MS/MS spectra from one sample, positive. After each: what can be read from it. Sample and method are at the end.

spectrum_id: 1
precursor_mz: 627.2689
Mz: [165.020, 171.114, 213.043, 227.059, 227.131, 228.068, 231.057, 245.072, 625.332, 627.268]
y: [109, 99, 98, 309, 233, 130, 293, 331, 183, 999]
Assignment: No confident formula. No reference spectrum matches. Retention 257 s.

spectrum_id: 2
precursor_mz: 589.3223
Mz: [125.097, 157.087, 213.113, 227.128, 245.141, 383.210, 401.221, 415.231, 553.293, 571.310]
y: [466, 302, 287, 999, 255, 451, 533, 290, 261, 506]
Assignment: Ion formula probably C29H49O12+. Retention 258 s.
Assigned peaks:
125.097: C8H13O+
157.087: C8H13O3+
213.113: C11H17O4+
227.128: C12H19O4+
383.210: C20H31O7+
571.310: C29H47O11+

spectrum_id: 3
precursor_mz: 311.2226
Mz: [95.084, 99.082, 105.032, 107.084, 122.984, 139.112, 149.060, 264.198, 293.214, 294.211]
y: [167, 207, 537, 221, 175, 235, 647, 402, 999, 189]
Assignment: Likely formula C18H30O4 ([M+H]+, ion C18H31O4+). Retention 295 s.

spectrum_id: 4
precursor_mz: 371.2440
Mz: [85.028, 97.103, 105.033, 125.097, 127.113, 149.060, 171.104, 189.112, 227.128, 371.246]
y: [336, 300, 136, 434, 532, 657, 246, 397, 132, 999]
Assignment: Ion formula probably C20H35O6+. This scan alone may not settle the call. Estimated probability 0.77. Retention 286 s.
Assigned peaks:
85.028: C4H5O2+
97.103: C7H13+
105.033: C7H5O+
125.097: C8H13O+
127.113: C8H15O+
149.060: C9H9O2+
189.112: C9H17O4+
227.128: C12H19O4+
371.246: C20H35O6+ (precursor)

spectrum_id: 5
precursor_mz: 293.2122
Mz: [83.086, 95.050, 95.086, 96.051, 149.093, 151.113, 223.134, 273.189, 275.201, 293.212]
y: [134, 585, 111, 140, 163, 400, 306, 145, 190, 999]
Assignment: Ion formula probably C18H29O3+. Estimated probability 0.83. Retention 292 s.
Chance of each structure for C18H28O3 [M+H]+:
14% Mueggelone, CCC=CCC1OC1C=CC1CCCCCCCC(=O)O1
86% none of these
Assigned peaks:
83.086: C6H11+
95.050: C6H7O+
95.086: C7H11+
151.113: C10H15O+
223.134: C13H19O3+
275.201: C18H27O2+

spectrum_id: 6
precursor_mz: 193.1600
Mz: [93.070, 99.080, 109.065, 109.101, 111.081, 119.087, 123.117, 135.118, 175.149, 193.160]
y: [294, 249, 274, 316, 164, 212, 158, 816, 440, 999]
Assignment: Likely formula C13H20O ([M+H]+, ion C13H21O+). Estimated probability 0.87. Retention 303 s.
Chance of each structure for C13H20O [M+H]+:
16% pseudoionone, CC(=O)C=CC=C(C)CCC=C(C)C
14% Ionone, CC(=O)C=CC1C(C)=CCCC1(C)C
70% none of these
Assigned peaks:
93.070: C7H9+
99.080: C6H11O+
109.065: C7H9O+
109.101: C8H13+
111.081: C7H11O+
119.087: C9H11+
123.117: C9H15+
135.118: C10H15+
175.149: C13H19+
193.160: C13H21O+ (precursor)

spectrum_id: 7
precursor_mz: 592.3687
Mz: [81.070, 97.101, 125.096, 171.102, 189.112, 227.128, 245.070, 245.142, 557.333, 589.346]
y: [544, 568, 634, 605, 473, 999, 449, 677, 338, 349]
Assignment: The ion is C29H54NO11+. This scan alone may not settle the call. Estimated probability 0.92. Retention 263 s.
Assigned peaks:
81.070: C6H9+
97.101: C7H13+
125.096: C8H13O+
171.102: C9H15O3+
189.112: C9H17O4+
227.128: C12H19O4+
245.070: C13H11NO4+•
245.142: C15H19NO2+•
557.333: C29H49O10+

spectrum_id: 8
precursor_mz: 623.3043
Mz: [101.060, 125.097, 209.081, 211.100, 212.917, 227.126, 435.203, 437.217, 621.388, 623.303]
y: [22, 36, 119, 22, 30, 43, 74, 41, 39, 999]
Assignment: Ion formula probably C30H48NaO12+. Another ion of the same compound would help confirm this. Estimated probability 0.51. Retention 259 s.
Assigned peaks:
101.060: C5H9O2+
125.097: C8H13O+
209.081: C11H13O4+
227.126: C10H20NaO4+
623.303: C30H48NaO12+ (precursor)

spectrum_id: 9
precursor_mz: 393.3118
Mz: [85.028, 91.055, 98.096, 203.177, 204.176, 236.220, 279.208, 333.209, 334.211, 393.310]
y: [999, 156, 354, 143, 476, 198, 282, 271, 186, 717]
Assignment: Ion formula probably C23H41N2O3+. Estimated probability 0.57. Retention 265 s.
Assigned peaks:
85.028: C4H5O2+
91.055: C7H7+
98.096: C6H12N+
203.177: C10H23N2O2+
204.176: C14H22N+
279.208: C16H27N2O2+
393.310: C23H41N2O3+ (precursor)

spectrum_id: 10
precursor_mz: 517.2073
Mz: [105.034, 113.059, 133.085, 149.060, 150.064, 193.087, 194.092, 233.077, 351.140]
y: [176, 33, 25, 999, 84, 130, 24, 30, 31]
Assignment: Likely formula C27H32O10 ([M+H]+, ion C27H33O10+). Likely class: Benzene and substituted derivatives. Estimated probability 0.70. Retention 306 s.
Chance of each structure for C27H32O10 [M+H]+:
15% O=C(CCCC(=O)OCCOCCOC(=O)c1ccccc1)OCCOCCOC(=O)c1ccccc1 (in silico)
3% CC(C)(C(=O)OCCOCCOC(=O)c1ccccc1)C(=O)OCCOCCOC(=O)c1ccccc1 (in silico)
82% none of these
Assigned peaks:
105.034: C7H5O+
149.060: C9H9O2+
193.087: C11H13O3+

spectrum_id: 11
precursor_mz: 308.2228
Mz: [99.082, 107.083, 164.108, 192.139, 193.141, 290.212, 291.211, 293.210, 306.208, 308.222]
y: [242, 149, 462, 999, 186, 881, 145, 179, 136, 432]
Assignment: Likely formula C18H29NO3 ([M+H]+, ion C18H30NO3+). Estimated probability 0.79. Retention 298 s.
Assigned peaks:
99.082: C6H11O+
164.108: C10H14NO+
192.139: C12H18NO+
290.212: C18H28NO2+
308.222: C18H30NO3+ (precursor)

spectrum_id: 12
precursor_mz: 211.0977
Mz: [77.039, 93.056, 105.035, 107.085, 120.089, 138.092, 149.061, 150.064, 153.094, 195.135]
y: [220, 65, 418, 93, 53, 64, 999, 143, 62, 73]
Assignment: Likely formula C11H14O4 ([M+H]+, ion C11H15O4+). This scan alone may not settle the call. Estimated probability 0.87. Retention 276 s.
Chance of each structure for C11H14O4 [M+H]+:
26% 2-(2-Hydroxyethoxy)ethyl benzoate, O=C(OCCOCCO)c1ccccc1
74% none of these
Assigned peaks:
77.039: C6H5+
105.035: C7H5O+
149.061: C9H9O2+

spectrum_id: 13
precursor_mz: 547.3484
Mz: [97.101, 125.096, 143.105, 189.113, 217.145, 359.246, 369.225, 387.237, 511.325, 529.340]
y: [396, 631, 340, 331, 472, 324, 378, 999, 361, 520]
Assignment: Ion formula probably C28H51O10+. Retention 256 s.
Assigned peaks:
97.101: C7H13+
125.096: C8H13O+
189.113: C9H17O4+
217.145: C11H21O4+
359.246: C19H35O6+
387.237: C20H35O7+
511.325: C28H47O8+
529.340: C28H49O9+

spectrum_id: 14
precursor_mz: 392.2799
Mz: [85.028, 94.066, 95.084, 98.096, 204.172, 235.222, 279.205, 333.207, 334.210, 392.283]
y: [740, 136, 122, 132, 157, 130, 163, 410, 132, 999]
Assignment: Losses from the precursor: C3H9N to 333.207. Candidate ion formulas, none certain: C23H38NO4+ (51% of fragment height). If C23H38NO4+: fragments: 333.207 C20H29O4+, 98.096 C6H12N+, 94.066 C6H8N+, 85.028 C4H5O2+. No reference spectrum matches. Retention 266 s.

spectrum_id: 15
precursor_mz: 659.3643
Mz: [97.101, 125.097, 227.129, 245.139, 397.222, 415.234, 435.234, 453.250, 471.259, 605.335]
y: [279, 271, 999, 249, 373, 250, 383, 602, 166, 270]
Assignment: Ion formula probably C33H55O13+. This scan alone may not settle the call. Estimated probability 0.70. Retention 259 s.
Assigned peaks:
97.101: C7H13+
125.097: C8H13O+
227.129: C12H19O4+
245.139: C12H21O5+
397.222: C21H33O7+
415.234: C21H35O8+
453.250: C24H37O8+
471.259: C24H39O9+
605.335: C33H49O10+

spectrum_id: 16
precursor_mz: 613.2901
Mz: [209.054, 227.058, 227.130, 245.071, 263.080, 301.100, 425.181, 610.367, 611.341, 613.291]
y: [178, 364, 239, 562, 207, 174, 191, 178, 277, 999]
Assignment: No confident formula. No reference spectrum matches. Retention 262 s.

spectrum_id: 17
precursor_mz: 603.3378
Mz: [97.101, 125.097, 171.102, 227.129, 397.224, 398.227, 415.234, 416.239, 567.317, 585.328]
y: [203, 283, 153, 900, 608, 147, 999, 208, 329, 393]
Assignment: Ion formula probably C30H51O12+. Retention 267 s.
Assigned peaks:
97.101: C7H13+
125.097: C8H13O+
171.102: C9H15O3+
227.129: C12H19O4+
397.224: C21H33O7+
415.234: C21H35O8+
567.317: C30H47O10+
585.328: C30H49O11+

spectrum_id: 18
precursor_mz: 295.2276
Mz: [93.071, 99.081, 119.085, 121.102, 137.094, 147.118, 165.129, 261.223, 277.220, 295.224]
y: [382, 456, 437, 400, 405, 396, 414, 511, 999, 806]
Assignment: Small ions: 147.118 C11H15+, 121.102 C9H13+, 93.071 C7H9+. No confident formula. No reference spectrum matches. Retention 272 s.

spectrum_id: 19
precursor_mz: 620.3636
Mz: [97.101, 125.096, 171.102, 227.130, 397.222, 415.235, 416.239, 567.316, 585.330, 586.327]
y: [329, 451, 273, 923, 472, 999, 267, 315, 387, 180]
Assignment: Ion formula probably C30H54NO12+. Retention 267 s.
Assigned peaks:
97.101: C7H13+
125.096: C8H13O+
171.102: C9H15O3+
227.130: C12H19O4+
397.222: C21H33O7+
415.235: C21H35O8+
567.316: C30H47O10+
585.330: C30H49O11+
586.327: C29H48NO11+

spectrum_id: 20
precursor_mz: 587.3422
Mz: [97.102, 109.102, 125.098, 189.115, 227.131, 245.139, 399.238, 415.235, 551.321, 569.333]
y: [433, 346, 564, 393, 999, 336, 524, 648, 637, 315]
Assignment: Ion formula probably C30H51O11+. This scan alone may not settle the call. Retention 293 s.

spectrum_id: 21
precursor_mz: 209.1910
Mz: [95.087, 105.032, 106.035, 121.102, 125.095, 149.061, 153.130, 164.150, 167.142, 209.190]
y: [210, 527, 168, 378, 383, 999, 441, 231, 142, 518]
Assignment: The ion is C14H25O+. This scan alone may not settle the call. Much of the strong signal is not assigned to this ion. Retention 257 s.

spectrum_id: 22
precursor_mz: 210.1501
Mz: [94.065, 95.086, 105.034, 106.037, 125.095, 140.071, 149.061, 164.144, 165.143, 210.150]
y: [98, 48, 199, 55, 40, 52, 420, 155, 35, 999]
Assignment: Ion formula probably C12H20NO2+. Estimated probability 0.82. Retention 259 s.
Assigned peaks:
94.065: C6H8N+
95.086: C7H11+
105.034: C7H5O+
140.071: C7H10NO2+
164.144: C11H18N+
210.150: C12H20NO2+ (precursor)

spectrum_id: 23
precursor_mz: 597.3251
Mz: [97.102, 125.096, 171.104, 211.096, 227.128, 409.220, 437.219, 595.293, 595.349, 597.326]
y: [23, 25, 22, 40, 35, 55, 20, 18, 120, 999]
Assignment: Ion formula probably C29H50NaO11+. Another ion of the same compound would help confirm this. Retention 262 s.

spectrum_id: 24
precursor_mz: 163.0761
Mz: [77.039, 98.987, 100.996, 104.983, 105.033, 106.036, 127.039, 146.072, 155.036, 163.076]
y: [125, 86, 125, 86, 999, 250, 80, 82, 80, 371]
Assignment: Likely formula C10H10O2 ([M+H]+, ion C10H11O2+). This scan alone may not settle the call. Estimated probability 0.83. Retention 277 s.
Chance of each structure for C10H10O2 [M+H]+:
28% Allyl benzoate, C=CCOC(=O)c1ccccc1
12% Benzoylacetone, CC(=O)CC(=O)c1ccccc1
10% 1-(7-methoxycyclohepta-1,3,4,6-tetraen-1-yl)ethanone, COC1=CC=C=CC=C1C(C)=O
50% none of these
Assigned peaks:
77.039: C6H5+
105.033: C7H5O+
163.076: C10H11O2+ (precursor)

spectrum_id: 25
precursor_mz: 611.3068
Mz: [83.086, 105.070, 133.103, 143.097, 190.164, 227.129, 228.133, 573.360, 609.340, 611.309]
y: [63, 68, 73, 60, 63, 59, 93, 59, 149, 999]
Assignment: Ion formula probably C29H48NaO12+. Another ion of the same compound would help confirm this. Retention 258 s.

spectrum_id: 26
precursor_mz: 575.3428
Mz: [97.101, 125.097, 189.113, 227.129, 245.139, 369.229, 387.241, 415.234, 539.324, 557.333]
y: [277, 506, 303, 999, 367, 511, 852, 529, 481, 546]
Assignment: Ion formula probably C29H51O11+. Retention 261 s.
Assigned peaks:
97.101: C7H13+
125.097: C8H13O+
189.113: C9H17O4+
227.129: C12H19O4+
245.139: C12H21O5+
369.229: C20H33O6+
387.241: C20H35O7+
415.234: C21H35O8+
539.324: C29H47O9+
557.333: C29H49O10+

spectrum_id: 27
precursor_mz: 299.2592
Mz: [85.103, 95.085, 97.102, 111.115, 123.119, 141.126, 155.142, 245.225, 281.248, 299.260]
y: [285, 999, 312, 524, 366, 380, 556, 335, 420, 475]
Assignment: Ion formula probably C18H35O3+. This scan alone may not settle the call. Much of the strong signal is not assigned to this ion. Retention 290 s.

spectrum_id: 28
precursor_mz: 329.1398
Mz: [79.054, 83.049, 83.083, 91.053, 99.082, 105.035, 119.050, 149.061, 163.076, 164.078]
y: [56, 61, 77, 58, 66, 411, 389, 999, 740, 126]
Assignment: [M+H]+ of C19H20O5; best candidate, uncertain: 2-(2-benzoyloxyethoxy)ethyl 4-methylbenzoate, Cc1ccc(C(=O)OCCOCCOC(=O)c2ccccc2)cc1. Likely class: Benzene and substituted derivatives. Estimated probability 0.58. Retention 302 s.
Chance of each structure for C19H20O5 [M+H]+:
58% 2-(2-benzoyloxyethoxy)ethyl 4-methylbenzoate, Cc1ccc(C(=O)OCCOCCOC(=O)c2ccccc2)cc1
42% none of these
Assigned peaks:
79.054: C6H7+
83.049: C5H7O+
99.082: C6H11O+
105.035: C7H5O+
119.050: C8H7O+
149.061: C9H9O2+
163.076: C10H11O2+

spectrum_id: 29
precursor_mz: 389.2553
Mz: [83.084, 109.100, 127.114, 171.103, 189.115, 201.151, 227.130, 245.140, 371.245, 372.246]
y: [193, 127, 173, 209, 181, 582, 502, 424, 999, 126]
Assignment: Losses from the precursor: H2O to 371.245. Candidate ion formulas, none certain: C21H33N4O3+ (64% of fragment height). The first would be C21H32N4O3 as [M+H]+. If C21H33N4O3+: main product ions: 371.245 C21H31N4O2+, 245.140 C13H17N4O+, 227.130 C13H15N4+, 189.115 C10H13N4+, 171.103 C9H15O3+. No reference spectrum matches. Retention 288 s.

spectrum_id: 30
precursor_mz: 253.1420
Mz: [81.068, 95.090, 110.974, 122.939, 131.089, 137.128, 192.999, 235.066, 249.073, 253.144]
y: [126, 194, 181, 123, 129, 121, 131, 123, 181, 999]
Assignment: Ion formula probably C12H22NaO4+. This scan alone may not settle the call. Retention 296 s.

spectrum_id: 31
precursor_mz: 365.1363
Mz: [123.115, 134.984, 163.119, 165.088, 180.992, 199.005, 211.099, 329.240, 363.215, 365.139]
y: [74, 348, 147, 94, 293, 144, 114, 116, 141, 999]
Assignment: Ion formula probably C20H22NaO5+. This scan alone may not settle the call. Much of the strong signal is not assigned to this ion. Retention 264 s.

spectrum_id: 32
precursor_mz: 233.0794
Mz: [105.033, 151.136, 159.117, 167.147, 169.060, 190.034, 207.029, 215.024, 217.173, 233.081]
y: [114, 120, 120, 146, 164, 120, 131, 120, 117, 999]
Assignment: Ion formula probably C11H14NaO4+. This scan alone may not settle the call. Much of the strong signal is not assigned to this ion. Retention 289 s.

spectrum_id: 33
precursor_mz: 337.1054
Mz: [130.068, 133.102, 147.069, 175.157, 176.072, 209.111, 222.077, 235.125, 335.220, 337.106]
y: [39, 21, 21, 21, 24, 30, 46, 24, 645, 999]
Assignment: Ion formula probably C18H18NaO5+. Another ion of the same compound would help confirm this. Retention 276 s.

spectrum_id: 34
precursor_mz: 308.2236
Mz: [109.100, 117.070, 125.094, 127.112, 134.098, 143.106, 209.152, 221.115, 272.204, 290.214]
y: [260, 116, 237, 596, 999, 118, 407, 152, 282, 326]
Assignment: Likely formula C18H29NO3 ([M+H]+, ion C18H30NO3+). This scan alone may not settle the call. Estimated probability 0.77. Retention 258 s.
Assigned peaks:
117.070: C9H9+
127.112: C8H15O+
134.098: C9H12N+
290.214: C18H28NO2+

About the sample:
Species: Homo sapiens
Instrument: maXis
Treatment: antibiotic use within <1 week
Extract: 90% EtOH
Material: stool
Clinical group: born by C-section
Title: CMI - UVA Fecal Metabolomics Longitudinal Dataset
Tags: CMI, GNPS, Fecal, Metabolomics
Accession: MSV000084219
